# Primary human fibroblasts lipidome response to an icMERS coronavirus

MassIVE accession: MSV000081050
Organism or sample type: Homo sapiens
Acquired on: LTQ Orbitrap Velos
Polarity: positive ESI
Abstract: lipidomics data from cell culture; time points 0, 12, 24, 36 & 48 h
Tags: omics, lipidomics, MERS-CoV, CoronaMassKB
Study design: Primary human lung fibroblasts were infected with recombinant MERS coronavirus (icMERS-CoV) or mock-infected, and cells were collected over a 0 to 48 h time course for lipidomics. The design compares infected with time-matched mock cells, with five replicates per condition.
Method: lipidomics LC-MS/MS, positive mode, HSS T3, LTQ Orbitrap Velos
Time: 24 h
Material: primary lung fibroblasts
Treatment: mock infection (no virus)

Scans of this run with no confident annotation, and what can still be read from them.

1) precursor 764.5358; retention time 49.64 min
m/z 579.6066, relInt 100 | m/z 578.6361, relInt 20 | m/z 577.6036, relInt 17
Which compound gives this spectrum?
Best ion formula, uncertain: C40H77NO10P+. What was isolated is the M+2 isotope of that ion.

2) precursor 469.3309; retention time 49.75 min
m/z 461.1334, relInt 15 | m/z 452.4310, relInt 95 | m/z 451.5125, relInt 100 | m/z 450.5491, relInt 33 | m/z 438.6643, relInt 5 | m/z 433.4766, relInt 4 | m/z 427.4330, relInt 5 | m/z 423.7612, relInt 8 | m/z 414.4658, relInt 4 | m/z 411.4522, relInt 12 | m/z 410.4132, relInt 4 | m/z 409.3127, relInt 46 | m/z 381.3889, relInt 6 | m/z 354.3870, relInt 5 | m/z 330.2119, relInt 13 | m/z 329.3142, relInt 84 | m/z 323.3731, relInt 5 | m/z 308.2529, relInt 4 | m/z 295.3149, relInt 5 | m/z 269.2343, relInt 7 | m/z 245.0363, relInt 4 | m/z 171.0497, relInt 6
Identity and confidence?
Best ion formula, uncertain: C28H46NaO4+. This scan alone may not settle the call.

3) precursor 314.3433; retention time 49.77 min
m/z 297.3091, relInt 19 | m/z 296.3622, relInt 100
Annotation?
Best ion formula, uncertain: C20H44NO+. This scan alone may not settle the call. Much of the strong signal is not assigned to this ion.

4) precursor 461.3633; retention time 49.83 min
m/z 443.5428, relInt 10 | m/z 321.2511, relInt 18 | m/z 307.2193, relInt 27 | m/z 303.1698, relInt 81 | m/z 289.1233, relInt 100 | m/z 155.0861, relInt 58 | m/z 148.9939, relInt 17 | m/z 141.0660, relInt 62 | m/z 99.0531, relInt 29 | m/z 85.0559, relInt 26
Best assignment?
Composition C29H49O4+; not identified further. This scan alone may not settle the call. Much of the strong signal is not assigned to this ion.

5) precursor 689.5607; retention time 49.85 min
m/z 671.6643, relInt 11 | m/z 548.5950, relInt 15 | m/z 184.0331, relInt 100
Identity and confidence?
Best ion formula, uncertain: C38H78N2O6P+. This scan alone may not settle the call. Much of the strong signal is not assigned to this ion.

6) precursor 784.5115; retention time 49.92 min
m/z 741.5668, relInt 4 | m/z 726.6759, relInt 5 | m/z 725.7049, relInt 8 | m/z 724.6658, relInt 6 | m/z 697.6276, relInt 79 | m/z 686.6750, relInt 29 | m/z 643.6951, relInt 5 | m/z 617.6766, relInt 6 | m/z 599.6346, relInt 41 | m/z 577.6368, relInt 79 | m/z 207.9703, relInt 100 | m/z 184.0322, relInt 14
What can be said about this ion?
Composition C40H76NNaO10P+; not identified further. Another ion of the same compound would help confirm this. Much of the strong signal is not assigned to this ion.

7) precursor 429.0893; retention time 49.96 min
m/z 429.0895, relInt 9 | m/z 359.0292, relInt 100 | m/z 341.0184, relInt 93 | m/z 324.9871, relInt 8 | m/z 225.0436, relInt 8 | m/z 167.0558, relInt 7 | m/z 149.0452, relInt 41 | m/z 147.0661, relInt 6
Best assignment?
Reads as siloxane background ion.

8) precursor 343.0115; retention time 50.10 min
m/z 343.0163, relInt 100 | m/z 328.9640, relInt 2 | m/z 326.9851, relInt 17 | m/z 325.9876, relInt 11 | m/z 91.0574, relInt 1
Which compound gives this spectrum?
Reads as inorganic or metal-containing ion.
